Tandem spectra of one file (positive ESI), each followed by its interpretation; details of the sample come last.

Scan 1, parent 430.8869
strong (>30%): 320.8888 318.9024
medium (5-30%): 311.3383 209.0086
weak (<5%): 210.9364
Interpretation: Likely inorganic or metal-containing ion. A better scan would help confirm this. Elutes at 82.4 min.

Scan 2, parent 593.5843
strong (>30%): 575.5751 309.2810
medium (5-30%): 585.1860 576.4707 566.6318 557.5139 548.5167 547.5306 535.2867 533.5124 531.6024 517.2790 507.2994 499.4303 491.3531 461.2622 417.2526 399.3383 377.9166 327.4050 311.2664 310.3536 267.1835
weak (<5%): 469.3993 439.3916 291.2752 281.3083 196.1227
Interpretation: Mass differences fit H2O to 575.5751. Ion formula probably C39H77O3+. Elutes at 74.0 min.

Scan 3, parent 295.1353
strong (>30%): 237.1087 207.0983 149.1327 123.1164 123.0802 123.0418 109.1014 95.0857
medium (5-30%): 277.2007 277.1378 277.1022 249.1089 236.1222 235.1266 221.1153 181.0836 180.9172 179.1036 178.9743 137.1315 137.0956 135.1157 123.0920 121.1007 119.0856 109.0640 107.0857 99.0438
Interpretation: Small ions: 149.1327 C11H17+, 123.1164 C9H15+, 123.0802 C8H11O+, 121.1007 C9H13+, 109.1014 C8H13+, 107.0857 C8H11+, 99.0438 C5H7O2+, 95.0857 C7H11+. No confident formula. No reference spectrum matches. Elutes at 85.2 min.

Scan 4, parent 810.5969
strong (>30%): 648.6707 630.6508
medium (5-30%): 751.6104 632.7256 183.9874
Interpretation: Likely the lipid PC 38:4 (C46H84NO8P, [M+H]+). Elutes at 70.5 min.

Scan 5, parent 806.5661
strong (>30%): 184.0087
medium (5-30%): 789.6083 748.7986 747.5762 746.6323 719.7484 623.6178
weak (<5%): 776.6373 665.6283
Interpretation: Ion formula probably C46H81NO8P+. Elutes at 76.3 min.

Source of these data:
Sample origin: Mus musculus
Acquired on: LTQ Orbitrap Velos
Run details: material: brain cortex; time: 2 days; extract: MPLEx chloroform/methanol, lipid phase; strain: C57BL/6J; method: LC-MS/MS lipidomics, positive mode, C18 150 mm; treatment: wild-type West Nile virus
Title: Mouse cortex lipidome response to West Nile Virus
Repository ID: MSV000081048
